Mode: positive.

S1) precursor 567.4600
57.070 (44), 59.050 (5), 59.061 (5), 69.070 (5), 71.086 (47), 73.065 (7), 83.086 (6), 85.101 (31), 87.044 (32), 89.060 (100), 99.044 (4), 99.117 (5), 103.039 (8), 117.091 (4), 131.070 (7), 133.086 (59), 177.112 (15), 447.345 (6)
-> Fragments with one fitting formula: 103.039 C4H7O3+, 99.117 C7H15+, 89.060 C4H9O2+, 87.044 C4H7O2+, 85.101 C6H13+, 83.086 C6H11+, 71.086 C5H11+, 69.070 C5H9+, 59.050 C3H7O+, 57.070 C4H9+. Eluted at 297 s.

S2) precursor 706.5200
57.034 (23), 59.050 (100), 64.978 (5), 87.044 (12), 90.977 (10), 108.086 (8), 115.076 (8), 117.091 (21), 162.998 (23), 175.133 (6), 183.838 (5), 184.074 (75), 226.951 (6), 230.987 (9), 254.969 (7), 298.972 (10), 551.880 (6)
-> Fragments with one fitting formula: 87.044 C4H7O2+, 59.050 C3H7O+, 57.034 C3H5O+. Eluted at 446 s.

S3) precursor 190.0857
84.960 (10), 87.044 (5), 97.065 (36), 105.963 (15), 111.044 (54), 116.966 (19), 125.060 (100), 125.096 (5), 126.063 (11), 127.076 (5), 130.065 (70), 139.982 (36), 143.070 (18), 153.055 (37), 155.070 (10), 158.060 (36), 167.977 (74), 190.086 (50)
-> Ion C11H12NO2+, likely [M+H]+ of C11H11NO2; structure open. Eluted at 58 s.
Peaks: 87.044: C4H7O2+ (loss of C7H5N); 97.065: C6H9O+ (loss of C5H3NO); 111.044: C6H7O2+ (loss of C5H5N); 125.060: C7H9O2+ (loss of C4H3N); 130.065: C9H8N+ (loss of C2H4O2); 158.060: C10H8NO+ (loss of CH4O); 190.086: precursor

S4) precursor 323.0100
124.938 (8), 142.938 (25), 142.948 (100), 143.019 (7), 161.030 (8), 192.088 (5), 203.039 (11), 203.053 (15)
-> Likely inorganic or metal-containing ion. Eluted at 18 s.

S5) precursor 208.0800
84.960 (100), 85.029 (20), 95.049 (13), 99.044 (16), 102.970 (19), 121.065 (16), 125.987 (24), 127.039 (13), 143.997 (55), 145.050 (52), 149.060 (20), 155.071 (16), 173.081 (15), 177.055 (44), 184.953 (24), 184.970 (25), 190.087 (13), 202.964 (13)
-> Ion C7H14NO6+, likely [M+NH4]+ of C7H10O6; structure open. Much of the strong signal is not assigned to this ion. Eluted at 26 s.

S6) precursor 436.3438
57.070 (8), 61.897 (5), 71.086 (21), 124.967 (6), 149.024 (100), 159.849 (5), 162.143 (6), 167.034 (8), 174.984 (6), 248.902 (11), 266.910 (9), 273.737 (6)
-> Ion C26H46NO4+, likely [M+NH4]+ of C26H42O4; structure open. This scan alone may not settle the call. Eluted at 477 s.
Peaks: 57.070: C4H9+; 71.086: C5H11+; 149.024: C8H5O3+; 167.034: C8H7O4+
Chance of each structure for C26H42O4 [M+NH4]+: 7% Dinonyl phthalate, CCCCCCCCCOC(=O)c1ccccc1C(=O)OCCCCCCCCC; 3% dinonan-2-yl benzene-1,3-dicarboxylate, CCCCCCCC(C)OC(=O)c1cccc(C(=O)OC(C)CCCCCCC)c1; 90% none of these

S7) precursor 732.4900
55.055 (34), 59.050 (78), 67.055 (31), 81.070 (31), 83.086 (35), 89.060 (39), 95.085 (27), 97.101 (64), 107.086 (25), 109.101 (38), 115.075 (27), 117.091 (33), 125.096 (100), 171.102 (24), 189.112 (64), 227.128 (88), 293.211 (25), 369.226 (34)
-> Fragments with one fitting formula: 109.101 C8H13+, 107.086 C8H11+, 97.101 C7H13+, 95.085 C7H11+, 89.060 C4H9O2+, 83.086 C6H11+, 81.070 C6H9+, 67.055 C5H7+, 59.050 C3H7O+, 55.055 C4H7+. Tentative formulas, best first: C38H70NO12+ 0.16. Eluted at 243 s.

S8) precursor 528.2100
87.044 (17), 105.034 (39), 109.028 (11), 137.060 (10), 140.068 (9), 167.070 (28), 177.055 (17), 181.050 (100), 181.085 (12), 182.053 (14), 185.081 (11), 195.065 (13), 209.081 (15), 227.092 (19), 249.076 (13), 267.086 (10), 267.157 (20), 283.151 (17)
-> Tentative composition C24H34NO12+. This scan alone may not settle the call. Eluted at 121 s.
Peaks: 87.044: C4H7O2+; 105.034: C7H5O+; 109.028: C6H5O2+; 137.060: C8H9O2+; 167.070: C9H11O3+; 177.055: C10H9O3+; 181.050: C9H9O4+; 181.085: C10H13O3+; 185.081: C9H13O4+; 195.065: C10H11O4+; 209.081: C11H13O4+; 227.092: C11H15O5+; 249.076: C13H13O5+; 267.086: C13H15O6+

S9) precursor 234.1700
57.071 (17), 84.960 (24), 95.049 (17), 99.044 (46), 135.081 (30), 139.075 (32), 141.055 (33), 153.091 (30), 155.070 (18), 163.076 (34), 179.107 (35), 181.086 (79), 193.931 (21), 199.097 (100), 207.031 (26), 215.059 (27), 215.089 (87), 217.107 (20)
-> Ion C11H24NO4+, likely [M+NH4]+ of C11H20O4; structure open. Much of the strong signal is not assigned to this ion. Eluted at 47 s.

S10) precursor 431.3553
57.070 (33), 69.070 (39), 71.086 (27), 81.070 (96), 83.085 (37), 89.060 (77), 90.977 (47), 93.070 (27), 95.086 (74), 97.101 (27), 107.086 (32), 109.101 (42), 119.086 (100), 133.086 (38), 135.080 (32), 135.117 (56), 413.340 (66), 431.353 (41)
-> Ion C28H47O3+, likely [M+H]+ of C28H46O3; structure open. Eluted at 313 s.
Peaks: 57.070: C4H9+; 69.070: C5H9+; 71.086: C5H11+; 81.070: C6H9+; 83.085: C6H11+; 93.070: C7H9+; 95.086: C7H11+; 97.101: C7H13+; 107.086: C8H11+; 109.101: C8H13+; 119.086: C9H11+; 135.080: C9H11O+; 135.117: C10H15+; 413.340: C28H45O2+ (loss of H2O); 431.353: precursor

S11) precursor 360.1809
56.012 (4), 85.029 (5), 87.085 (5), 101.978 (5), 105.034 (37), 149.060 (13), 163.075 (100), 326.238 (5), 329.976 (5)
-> [M+NH4]+ of C20H22O5; a weak lead is Di(propylene glycol) dibenzoate, CC(COCC(C)OC(=O)c1ccccc1)OC(=O)c1ccccc1 or something close to it. Eluted at 540 s.
Peaks: 85.029: C4H5O2+; 105.034: C7H5O+; 149.060: C9H9O2+; 163.075: C10H11O2+ (loss of C10H15NO3)
Chance of each structure for C20H22O5 [M+NH4]+: 46% Di(propylene glycol) dibenzoate, CC(COCC(C)OC(=O)c1ccccc1)OC(=O)c1ccccc1; 16% 2-(2-benzoyloxypropoxy)propyl benzoate, CC(COC(=O)c1ccccc1)OCC(C)OC(=O)c1ccccc1; 10% 2-(1-benzoyloxypropan-2-yloxy)propyl benzoate, CC(COC(=O)c1ccccc1)OC(C)COC(=O)c1ccccc1; 8% 3-(3-benzoyloxypropoxy)propyl benzoate, O=C(OCCCOCCCOC(=O)c1ccccc1)c1ccccc1; 20% none of these

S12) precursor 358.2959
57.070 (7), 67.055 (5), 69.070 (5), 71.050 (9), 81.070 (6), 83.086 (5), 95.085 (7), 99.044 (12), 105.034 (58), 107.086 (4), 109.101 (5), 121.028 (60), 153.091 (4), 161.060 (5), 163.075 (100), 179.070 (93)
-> Tentative composition C20H40NO4+. This scan alone may not settle the call. Eluted at 227 s.
Peaks: 57.070: C4H9+; 67.055: C5H7+; 69.070: C5H9+; 71.050: C4H7O+; 81.070: C6H9+; 83.086: C6H11+; 95.085: C7H11+; 99.044: C5H7O2+; 105.034: C7H5O+; 107.086: C8H11+; 109.101: C8H13+; 121.028: C7H5O2+; 153.091: C9H13O2+; 163.075: C10H11O2+ (loss of C10H29NO2)

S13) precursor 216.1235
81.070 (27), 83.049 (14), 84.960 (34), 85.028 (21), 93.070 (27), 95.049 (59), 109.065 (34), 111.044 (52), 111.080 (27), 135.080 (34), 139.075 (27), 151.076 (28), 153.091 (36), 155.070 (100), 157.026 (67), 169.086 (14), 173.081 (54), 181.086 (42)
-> Tentative composition C10H18NO4+. Eluted at 66 s.
Peaks: 81.070: C6H9+ (loss of C4H9NO4); 83.049: C5H7O+ (loss of C5H11NO3); 85.028: C4H5O2+ (loss of C6H13NO2); 93.070: C7H9+ (loss of C3H9NO4); 95.049: C6H7O+ (loss of C4H11NO3); 109.065: C7H9O+ (loss of C3H9NO3); 111.044: C6H7O2+ (loss of C4H11NO2); 111.080: C7H11O+ (loss of C3H7NO3); 135.080: C9H11O+ (loss of CH7NO3); 139.075: C8H11O2+ (loss of C2H7NO2); 151.076: C9H11O2+ (loss of CH7NO2); 153.091: C9H13O2+ (loss of CH5NO2); 155.070: C8H11O3+ (loss of C2H7NO); 169.086: C9H13O3+ (loss of CH5NO); 173.081: C8H13O4+ (loss of C2H5N); 181.086: C10H13O3+ (loss of H2O + NH3)

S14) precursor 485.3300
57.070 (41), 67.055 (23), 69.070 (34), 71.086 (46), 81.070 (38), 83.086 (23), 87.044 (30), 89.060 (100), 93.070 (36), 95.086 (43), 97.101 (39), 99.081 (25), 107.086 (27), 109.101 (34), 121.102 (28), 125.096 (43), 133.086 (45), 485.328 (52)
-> Fragments with one fitting formula: 121.102 C9H13+, 109.101 C8H13+, 107.086 C8H11+, 97.101 C7H13+, 95.086 C7H11+, 93.070 C7H9+, 89.060 C4H9O2+, 87.044 C4H7O2+, 83.086 C6H11+, 81.070 C6H9+, 71.086 C5H11+, 69.070 C5H9+, 67.055 C5H7+, 57.070 C4H9+. Eluted at 251 s.

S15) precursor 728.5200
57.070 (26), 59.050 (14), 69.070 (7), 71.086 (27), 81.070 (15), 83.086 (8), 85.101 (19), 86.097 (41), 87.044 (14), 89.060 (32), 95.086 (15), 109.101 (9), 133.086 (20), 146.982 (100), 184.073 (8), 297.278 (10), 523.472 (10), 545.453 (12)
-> Tentative composition C38H76NNaO8P+. This scan alone may not settle the call. Eluted at 324 s.
Peaks: 57.070: C4H9+; 59.050: C3H7O+; 69.070: C5H9+; 71.086: C5H11+; 81.070: C6H9+; 83.086: C6H11+; 85.101: C6H13+; 86.097: C5H12N+; 87.044: C4H7O2+; 95.086: C7H11+; 109.101: C8H13+; 146.982: C2H5NaO4P+; 297.278: C19H37O2+

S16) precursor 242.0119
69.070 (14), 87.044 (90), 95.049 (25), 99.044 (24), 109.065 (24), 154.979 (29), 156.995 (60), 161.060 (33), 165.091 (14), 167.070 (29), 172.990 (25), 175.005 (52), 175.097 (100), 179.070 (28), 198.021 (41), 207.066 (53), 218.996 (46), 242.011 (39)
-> Reads as iron adduct ion (FeC8H12NO4+). Eluted at 53 s.

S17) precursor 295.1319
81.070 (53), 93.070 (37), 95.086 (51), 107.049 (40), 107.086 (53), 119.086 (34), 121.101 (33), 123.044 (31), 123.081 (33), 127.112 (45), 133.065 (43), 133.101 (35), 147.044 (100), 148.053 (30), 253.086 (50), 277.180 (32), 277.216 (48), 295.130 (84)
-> Neutral losses: C3H6 to 253.086. Tentative formulas, best first: C19H19O3+ 0.51. Under C19H19O3+: assigned ions: 253.086 C16H13O3+, 147.044 C9H7O2+, 133.101 C10H13+, 133.065 C9H9O+, 123.081 C8H11O+, 123.044 C7H7O2+, 121.101 C9H13+, 119.086 C9H11+, 107.086 C8H11+, 107.049 C7H7O+, 95.086 C7H11+, 93.070 C7H9+, 81.070 C6H9+. Eluted at 183 s.

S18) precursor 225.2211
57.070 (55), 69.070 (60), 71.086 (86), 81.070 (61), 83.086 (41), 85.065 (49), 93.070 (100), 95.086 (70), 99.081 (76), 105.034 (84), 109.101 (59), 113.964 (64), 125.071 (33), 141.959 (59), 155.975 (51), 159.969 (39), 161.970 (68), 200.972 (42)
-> Tentative composition C15H29O+. Eluted at 252 s.
Peaks: 57.070: C4H9+ (loss of C11H20O); 69.070: C5H9+ (loss of C10H20O); 71.086: C5H11+ (loss of C10H18O); 81.070: C6H9+ (loss of C9H20O); 83.086: C6H11+ (loss of C9H18O); 85.065: C5H9O+ (loss of C10H20); 93.070: C7H9+ (loss of C8H20O); 95.086: C7H11+ (loss of C8H18O); 99.081: C6H11O+ (loss of C9H18); 109.101: C8H13+ (loss of C7H16O)

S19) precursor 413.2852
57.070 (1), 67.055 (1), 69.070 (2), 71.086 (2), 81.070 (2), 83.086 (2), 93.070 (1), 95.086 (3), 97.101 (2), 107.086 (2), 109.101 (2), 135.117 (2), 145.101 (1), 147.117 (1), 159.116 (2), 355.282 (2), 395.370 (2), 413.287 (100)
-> Fragments with one fitting formula: 159.116 C12H15+, 147.117 C11H15+, 145.101 C11H13+, 135.117 C10H15+, 109.101 C8H13+, 107.086 C8H11+, 97.101 C7H13+, 95.086 C7H11+, 93.070 C7H9+, 83.086 C6H11+, 81.070 C6H9+, 71.086 C5H11+, 69.070 C5H9+, 67.055 C5H7+, 57.070 C4H9+. Eluted at 289 s.

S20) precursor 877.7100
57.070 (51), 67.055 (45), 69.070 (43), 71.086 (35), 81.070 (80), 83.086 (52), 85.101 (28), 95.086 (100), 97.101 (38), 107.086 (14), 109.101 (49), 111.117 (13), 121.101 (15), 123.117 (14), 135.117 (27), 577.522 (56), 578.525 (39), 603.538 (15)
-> Fragments with one fitting formula: 135.117 C10H15+, 123.117 C9H15+, 121.101 C9H13+, 111.117 C8H15+, 109.101 C8H13+, 107.086 C8H11+, 97.101 C7H13+, 95.086 C7H11+, 85.101 C6H13+, 83.086 C6H11+, 81.070 C6H9+, 71.086 C5H11+, 69.070 C5H9+, 67.055 C5H7+, 57.070 C4H9+. Eluted at 454 s.

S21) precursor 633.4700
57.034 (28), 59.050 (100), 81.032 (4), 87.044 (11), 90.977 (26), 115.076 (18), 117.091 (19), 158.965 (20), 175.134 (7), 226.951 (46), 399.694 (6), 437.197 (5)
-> Fragments with one fitting formula: 87.044 C4H7O2+, 59.050 C3H7O+, 57.034 C3H5O+. Eluted at 404 s.

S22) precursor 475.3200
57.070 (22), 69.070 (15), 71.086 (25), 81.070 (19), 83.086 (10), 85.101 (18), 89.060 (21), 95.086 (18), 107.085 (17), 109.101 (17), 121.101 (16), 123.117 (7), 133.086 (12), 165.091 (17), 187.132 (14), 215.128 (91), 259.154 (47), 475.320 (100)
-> Tentative composition C30H44NaO3+. Another ion of the same compound would help confirm this. Eluted at 313 s.
Peaks: 57.070: C4H9+; 69.070: C5H9+; 71.086: C5H11+; 81.070: C6H9+; 83.086: C6H11+; 85.101: C6H13+; 95.086: C7H11+; 107.085: C8H11+; 109.101: C8H13+; 121.101: C9H13+; 123.117: C9H15+; 165.091: C10H13O2+; 187.132: C10H19O3+; 475.320: precursor

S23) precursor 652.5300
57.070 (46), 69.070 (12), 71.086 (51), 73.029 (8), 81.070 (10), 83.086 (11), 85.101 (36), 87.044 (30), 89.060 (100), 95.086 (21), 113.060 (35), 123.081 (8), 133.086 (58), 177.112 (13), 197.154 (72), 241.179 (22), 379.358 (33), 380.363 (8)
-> Tentative composition C42H70NO4+. Eluted at 337 s.
Peaks: 57.070: C4H9+; 69.070: C5H9+; 71.086: C5H11+; 73.029: C3H5O2+; 81.070: C6H9+; 83.086: C6H11+; 85.101: C6H13+; 87.044: C4H7O2+; 95.086: C7H11+; 113.060: C6H9O2+; 123.081: C8H11O+; 197.154: C12H21O2+; 241.179: C14H25O3+; 379.358: C25H47O2+

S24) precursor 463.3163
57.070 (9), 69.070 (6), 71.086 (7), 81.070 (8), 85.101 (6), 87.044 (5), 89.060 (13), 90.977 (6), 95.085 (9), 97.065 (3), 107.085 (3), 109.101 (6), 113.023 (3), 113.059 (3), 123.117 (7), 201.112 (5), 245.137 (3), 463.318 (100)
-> Ion C29H44NaO3+, likely [M+Na]+ of C29H44O3; structure open. Another ion of the same compound would help confirm this. Eluted at 312 s.
Peaks: 57.070: C4H9+; 69.070: C5H9+; 71.086: C5H11+; 81.070: C6H9+; 85.101: C6H13+; 87.044: C4H7O2+; 95.085: C7H11+; 97.065: C6H9O+; 107.085: C8H11+; 109.101: C8H13+; 113.023: C5H5O3+; 113.059: C6H9O2+; 123.117: C9H15+; 463.318: precursor

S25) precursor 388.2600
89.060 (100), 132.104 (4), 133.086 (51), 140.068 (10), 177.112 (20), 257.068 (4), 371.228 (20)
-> Fragments with one fitting formula: 89.060 C4H9O2+. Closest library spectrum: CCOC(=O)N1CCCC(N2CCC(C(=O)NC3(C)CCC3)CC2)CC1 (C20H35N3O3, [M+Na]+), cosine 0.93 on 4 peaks; too weak to name it. Eluted at 52 s.

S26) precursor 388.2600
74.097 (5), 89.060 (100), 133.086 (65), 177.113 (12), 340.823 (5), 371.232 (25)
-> Neutral losses: NH3 to 371.232. Fragments with one fitting formula: 89.060 C4H9O2+, 74.097 C4H12N+. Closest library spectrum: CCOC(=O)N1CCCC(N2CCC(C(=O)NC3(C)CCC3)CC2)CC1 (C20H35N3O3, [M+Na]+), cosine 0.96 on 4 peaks; too weak to name it. Eluted at 499 s.

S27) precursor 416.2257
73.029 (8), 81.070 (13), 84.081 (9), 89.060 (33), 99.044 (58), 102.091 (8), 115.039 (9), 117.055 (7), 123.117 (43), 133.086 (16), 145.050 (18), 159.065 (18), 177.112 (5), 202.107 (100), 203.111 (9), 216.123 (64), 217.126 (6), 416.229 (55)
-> Tentative composition C20H34NO8+. Eluted at 117 s.
Peaks: 73.029: C3H5O2+; 81.070: C6H9+; 84.081: C5H10N+; 89.060: C4H9O2+; 99.044: C5H7O2+; 102.091: C5H12NO+; 115.039: C5H7O3+; 117.055: C5H9O3+; 123.117: C9H15+; 133.086: C6H13O3+; 145.050: C6H9O4+; 159.065: C7H11O4+; 177.112: C8H17O4+; 202.107: C9H16NO4+; 216.123: C10H18NO4+; 416.229: precursor

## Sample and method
Organism: Homo sapiens
Mass spectrometer: Q Exactive
Sample: extract: ethanol-water (9:1); time: day 1; material: feces; method: C18 reverse phase, positive ESI, Q Exactive
Tags: SEED, untargeted metabolomics, fecal
